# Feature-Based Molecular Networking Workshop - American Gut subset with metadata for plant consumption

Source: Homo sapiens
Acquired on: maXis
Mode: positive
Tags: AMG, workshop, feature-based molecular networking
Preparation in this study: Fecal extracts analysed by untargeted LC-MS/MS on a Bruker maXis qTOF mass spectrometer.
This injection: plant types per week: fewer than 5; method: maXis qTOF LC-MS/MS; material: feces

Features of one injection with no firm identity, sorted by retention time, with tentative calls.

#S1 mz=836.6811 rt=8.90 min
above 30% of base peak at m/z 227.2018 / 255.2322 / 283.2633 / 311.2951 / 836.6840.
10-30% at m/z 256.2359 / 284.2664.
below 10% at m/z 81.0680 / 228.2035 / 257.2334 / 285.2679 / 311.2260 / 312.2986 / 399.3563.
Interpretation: Tentatively CCCCCCCCCCCCCCCCCC(=O)OCCOCCOCCOCCOCCOCCOCCOCCOC(=O)CCCCCCCCCCC or a related isomer (C46H90O11, [M+NH4]+).
Assigned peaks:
- 836.6840: C46H94NO11+ precursor
- 311.2951: C20H39O2+
- 283.2633: C18H35O2+
- 255.2322: C16H31O2+
- 227.2018: C14H27O2+
Candidates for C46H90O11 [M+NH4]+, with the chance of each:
- CCCCCCCCCCCCCCCCCC(=O)OCCOCCOCCOCCOCCOCCOCCOCCOC(=O)CCCCCCCCCCC (0.51)
- none of these (0.49)

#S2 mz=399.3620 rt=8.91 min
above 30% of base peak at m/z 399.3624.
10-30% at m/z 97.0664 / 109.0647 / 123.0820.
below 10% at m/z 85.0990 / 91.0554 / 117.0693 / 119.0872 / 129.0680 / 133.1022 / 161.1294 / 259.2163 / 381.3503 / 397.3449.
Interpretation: C28H47O+; most likely C28H46O as [M+H]+. No structure assigned. Class: Steroids and steroid derivatives.
Assigned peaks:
- 399.3624: C28H47O+ precursor
- 381.3503: C28H45+ loss of H2O
- 133.1022: C10H13+
- 123.0820: C8H11O+
- 117.0693: C9H9+
- 109.0647: C7H9O+
- 91.0554: C7H7+
Candidates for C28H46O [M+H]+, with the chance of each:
- CCC(C)CCCC(C)C1CCC2C3CCC4=CC(=O)CCC4(C)C3CCC12C (0.31)
- campest-4-en-3-one, CC(C)C(C)CCC(C)C1CCC2C3CCC4=CC(=O)CCC4(C)C3CCC12C (0.13)
- CC(C)CCCC(C)C1CCC2C3C(C)CC4=CC(=O)CCC4(C)C3CCC12C (0.08)
- CCC(CCCC1CCC2C3CCC4=CC(=O)CCC4(C)C3CCC12C)C(C)C (0.06)
- CCC(CCCC(C)C)C1CCC2C3CCC4=CC(=O)CCC4(C)C3CCC12C (0.05)
- none of these (0.37)

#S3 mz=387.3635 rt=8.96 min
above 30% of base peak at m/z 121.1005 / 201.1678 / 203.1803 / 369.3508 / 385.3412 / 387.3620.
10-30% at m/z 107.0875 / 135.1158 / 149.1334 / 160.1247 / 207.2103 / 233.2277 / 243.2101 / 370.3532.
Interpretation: Composition C27H47O+; not identified further.

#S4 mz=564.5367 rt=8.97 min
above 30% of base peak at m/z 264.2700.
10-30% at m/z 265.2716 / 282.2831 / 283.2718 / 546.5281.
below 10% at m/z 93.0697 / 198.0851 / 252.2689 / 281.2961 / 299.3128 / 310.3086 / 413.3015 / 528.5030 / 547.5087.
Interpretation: Probably Cer 36:2;O2, C36H69NO3, as [M+H]+.
Assigned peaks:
- 546.5281: C36H68NO2+ loss of H2O
- 264.2700: C18H34N+
- 252.2689: C17H34N+
- 93.0697: C7H9+

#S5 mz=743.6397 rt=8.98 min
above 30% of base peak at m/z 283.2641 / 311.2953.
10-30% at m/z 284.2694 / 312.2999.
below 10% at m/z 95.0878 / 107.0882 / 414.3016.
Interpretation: Tentative composition C44H87O8+.
Assigned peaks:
- 311.2953: C20H39O2+
- 283.2641: C18H35O2+
Candidates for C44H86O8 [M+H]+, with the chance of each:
- CCCCCCCCCCCCCCCCCC(=O)OCCOCCOCCOCCOCCOC(=O)CCCCCCCCCCCCCCC (0.45)
- none of these (0.55)

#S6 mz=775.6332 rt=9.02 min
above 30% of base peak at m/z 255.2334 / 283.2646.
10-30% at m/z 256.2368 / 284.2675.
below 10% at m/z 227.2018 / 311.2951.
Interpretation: Tentative composition C44H87O10+. Another ion of the same compound would help confirm this.
Assigned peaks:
- 311.2951: C20H39O2+
- 283.2646: C18H35O2+
- 255.2334: C16H31O2+
- 227.2018: C14H27O2+

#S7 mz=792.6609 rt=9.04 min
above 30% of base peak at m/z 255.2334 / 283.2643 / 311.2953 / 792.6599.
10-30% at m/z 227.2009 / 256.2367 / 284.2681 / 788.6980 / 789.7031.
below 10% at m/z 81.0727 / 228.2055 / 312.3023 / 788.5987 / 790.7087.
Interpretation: Tentatively CCCCCCCCCCCCCCCCCC(=O)OCCOCCOCCOCCOCCOCCOCCOC(=O)CCCCCCCCCCC or a related isomer (C44H86O10, [M+NH4]+). Class: Glycerolipids.
Assigned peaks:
- 792.6599: C44H90NO10+ precursor
- 311.2953: C20H39O2+
- 283.2643: C18H35O2+
- 255.2334: C16H31O2+
- 227.2009: C14H27O2+
Candidates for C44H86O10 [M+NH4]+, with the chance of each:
- CCCCCCCCCCCCCCCCCC(=O)OCCOCCOCCOCCOCCOCCOCCOC(=O)CCCCCCCCCCC (0.55)
- none of these (0.45)

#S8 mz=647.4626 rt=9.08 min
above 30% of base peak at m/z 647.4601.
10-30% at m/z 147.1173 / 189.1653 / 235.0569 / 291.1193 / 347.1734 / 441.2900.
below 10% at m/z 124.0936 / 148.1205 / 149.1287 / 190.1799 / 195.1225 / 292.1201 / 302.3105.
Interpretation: Low-mass fragments fit 147.1173 C11H15+.

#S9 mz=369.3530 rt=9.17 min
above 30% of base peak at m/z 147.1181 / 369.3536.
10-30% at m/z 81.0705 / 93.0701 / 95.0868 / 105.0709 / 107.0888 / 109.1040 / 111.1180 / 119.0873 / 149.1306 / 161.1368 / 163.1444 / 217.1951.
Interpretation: Composition C27H45+; not identified further.

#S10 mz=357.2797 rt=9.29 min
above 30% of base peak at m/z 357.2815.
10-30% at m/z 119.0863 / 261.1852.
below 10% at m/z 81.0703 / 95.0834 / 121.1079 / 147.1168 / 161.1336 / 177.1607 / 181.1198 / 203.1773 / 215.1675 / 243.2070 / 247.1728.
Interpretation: Composition C24H37O2+; not identified further.

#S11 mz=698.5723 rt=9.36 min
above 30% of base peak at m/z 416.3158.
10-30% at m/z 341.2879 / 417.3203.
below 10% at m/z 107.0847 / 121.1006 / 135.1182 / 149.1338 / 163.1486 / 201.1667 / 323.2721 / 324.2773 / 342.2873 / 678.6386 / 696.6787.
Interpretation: Tentatively CCCCCCCCC=CCCCCCCCC(=O)OC1CCC2(C)C(CCC3C2CCC2(C)C(C(C)CCC(=O)NCC(=O)O)CCC32)C1 or a related isomer (C44H75NO5, [M+H]+). Class: Steroids and steroid derivatives.
Assigned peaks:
- 416.3158: C26H42NO3+
- 323.2721: C24H35+
- 163.1486: C12H19+
- 149.1338: C11H17+
- 135.1182: C10H15+
- 107.0847: C8H11+
Candidates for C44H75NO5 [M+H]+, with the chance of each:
- CCCCCCCCC=CCCCCCCCC(=O)OC1CCC2(C)C(CCC3C2CCC2(C)C(C(C)CCC(=O)NCC(=O)O)CCC32)C1 (0.62)
- none of these (0.38)

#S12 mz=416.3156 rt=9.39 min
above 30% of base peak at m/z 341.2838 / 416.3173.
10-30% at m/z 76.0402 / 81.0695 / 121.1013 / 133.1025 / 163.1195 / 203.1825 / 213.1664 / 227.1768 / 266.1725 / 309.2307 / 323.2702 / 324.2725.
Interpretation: Tentatively Glycolithocholic acid, CC(CCC(=O)NCC(=O)O)C1CCC2C3CCC4CC(O)CCC4(C)C3CCC12C or a related isomer (C26H43NO4, [M+H-H2O]+). Class: Steroids and steroid derivatives.
Assigned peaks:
- 416.3173: C26H42NO3+ precursor
- 341.2838: C24H37O+ loss of C2H5NO2
- 309.2307: C18H31NO3+•
- 133.1025: C10H13+
- 121.1013: C9H13+
- 81.0695: C6H9+
- 76.0402: C2H6NO2+
Candidates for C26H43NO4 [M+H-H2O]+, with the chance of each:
- Glycolithocholic acid, CC(CCC(=O)NCC(=O)O)C1CCC2C3CCC4CC(O)CCC4(C)C3CCC12C (0.26)
- none of these (0.74)

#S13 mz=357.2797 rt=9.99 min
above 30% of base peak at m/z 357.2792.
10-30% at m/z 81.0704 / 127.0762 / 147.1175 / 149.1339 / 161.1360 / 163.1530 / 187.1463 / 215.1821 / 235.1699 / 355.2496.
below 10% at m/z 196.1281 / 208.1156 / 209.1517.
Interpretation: Composition C24H37O2+; not identified further.

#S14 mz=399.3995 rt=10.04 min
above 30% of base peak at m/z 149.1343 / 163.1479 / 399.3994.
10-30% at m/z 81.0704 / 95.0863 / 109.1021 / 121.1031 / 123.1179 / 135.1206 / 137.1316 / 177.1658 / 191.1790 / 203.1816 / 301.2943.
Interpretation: Composition C29H51+; not identified further. This scan alone may not settle the call.

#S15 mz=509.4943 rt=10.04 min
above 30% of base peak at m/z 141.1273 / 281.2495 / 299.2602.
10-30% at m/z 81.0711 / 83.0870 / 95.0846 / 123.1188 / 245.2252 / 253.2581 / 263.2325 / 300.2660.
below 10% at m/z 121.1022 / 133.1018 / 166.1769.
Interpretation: Candidate ion formulas, none certain: C33H65O3+ (score 0.63, explains 63%). The first would be C33H64O3 as [M+H]+. If C33H65O3+: fragment formulas: 299.2602 C18H35O3+, 281.2495 C18H33O2+, 245.2252 C18H29+, 141.1273 C9H17O+, 133.1018 C10H13+, 121.1022 C9H13+, 95.0846 C7H11+, 81.0711 C6H9+.

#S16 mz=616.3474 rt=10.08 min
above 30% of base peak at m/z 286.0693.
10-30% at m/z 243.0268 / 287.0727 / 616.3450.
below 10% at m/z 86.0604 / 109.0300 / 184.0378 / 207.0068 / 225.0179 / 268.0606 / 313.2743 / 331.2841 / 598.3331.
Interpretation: C27H55NO12P+; most likely C27H54NO12P as [M+H]+. No structure assigned. Class: Glycerophospholipids.
Assigned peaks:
- 616.3450: C27H55NO12P+ precursor
- 313.2743: C19H37O3+
- 286.0693: C8H17NO8P+
- 243.0268: C6H12O8P+
- 184.0378: C4H11NO5P+

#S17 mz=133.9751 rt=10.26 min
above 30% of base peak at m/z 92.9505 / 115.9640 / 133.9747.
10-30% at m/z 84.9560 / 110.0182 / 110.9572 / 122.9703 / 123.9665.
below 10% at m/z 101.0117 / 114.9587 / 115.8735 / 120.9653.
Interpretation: Likely inorganic or metal-containing ion.

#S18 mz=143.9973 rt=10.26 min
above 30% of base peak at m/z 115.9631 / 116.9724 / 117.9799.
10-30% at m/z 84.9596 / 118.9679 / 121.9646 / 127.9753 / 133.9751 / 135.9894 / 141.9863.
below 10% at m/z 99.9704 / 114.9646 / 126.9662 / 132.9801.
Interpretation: Likely inorganic or metal-containing ion.

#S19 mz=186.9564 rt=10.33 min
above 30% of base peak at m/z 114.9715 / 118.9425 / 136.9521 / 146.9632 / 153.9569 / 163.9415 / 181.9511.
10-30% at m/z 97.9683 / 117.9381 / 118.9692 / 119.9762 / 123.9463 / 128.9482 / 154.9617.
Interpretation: Likely inorganic or metal-containing ion.

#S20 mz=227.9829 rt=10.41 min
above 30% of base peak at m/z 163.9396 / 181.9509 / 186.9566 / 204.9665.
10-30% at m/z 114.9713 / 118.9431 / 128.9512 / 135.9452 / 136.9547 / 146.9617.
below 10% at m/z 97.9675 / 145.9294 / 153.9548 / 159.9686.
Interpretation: Likely inorganic or metal-containing ion.

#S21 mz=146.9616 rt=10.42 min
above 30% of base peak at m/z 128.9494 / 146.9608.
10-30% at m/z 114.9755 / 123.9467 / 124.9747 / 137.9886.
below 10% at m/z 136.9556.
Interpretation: Likely inorganic or metal-containing ion.

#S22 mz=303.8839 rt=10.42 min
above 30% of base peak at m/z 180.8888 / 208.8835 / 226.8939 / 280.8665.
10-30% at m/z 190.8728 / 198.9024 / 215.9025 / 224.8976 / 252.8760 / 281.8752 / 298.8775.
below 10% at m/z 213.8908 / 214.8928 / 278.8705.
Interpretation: Likely inorganic or metal-containing ion. This scan alone may not settle the call.

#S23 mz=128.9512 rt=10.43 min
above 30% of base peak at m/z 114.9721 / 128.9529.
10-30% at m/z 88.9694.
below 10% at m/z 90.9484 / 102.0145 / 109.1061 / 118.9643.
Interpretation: Likely inorganic or metal-containing ion.

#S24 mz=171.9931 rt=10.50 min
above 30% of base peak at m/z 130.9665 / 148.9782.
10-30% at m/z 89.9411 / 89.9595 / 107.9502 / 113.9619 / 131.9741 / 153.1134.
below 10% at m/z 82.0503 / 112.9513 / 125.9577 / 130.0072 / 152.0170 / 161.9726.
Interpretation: Likely inorganic or metal-containing ion. This scan alone may not settle the call.

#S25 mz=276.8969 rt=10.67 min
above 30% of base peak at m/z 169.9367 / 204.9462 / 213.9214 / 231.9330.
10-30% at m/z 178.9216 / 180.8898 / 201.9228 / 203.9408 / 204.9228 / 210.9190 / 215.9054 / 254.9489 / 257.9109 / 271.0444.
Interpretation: Neutral losses: H3PO4 to 178.9216.

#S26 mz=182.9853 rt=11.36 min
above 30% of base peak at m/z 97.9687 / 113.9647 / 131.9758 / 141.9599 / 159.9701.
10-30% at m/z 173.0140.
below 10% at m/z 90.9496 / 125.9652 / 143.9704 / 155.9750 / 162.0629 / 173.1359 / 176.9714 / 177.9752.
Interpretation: Likely inorganic or metal-containing ion.

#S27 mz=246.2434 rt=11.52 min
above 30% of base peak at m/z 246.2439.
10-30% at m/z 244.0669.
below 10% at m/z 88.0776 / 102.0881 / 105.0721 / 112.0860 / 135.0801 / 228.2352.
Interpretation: Tentative composition C14H32NO2+. This spectrum alone may not be enough to confirm it.

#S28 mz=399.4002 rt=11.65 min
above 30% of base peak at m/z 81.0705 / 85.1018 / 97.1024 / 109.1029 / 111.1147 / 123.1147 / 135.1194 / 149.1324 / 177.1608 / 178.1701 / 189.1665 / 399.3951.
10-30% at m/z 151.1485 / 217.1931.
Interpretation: Low-mass fragments fit 151.1485 C11H19+, 149.1324 C11H17+, 97.1024 C7H13+, 85.1018 C6H13+, 81.0705 C6H9+.

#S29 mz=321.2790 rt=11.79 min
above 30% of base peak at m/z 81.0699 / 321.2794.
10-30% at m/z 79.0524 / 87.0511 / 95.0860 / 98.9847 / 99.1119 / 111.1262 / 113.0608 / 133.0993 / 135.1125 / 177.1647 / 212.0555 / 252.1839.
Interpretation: Composition C21H37O2+; not identified further.
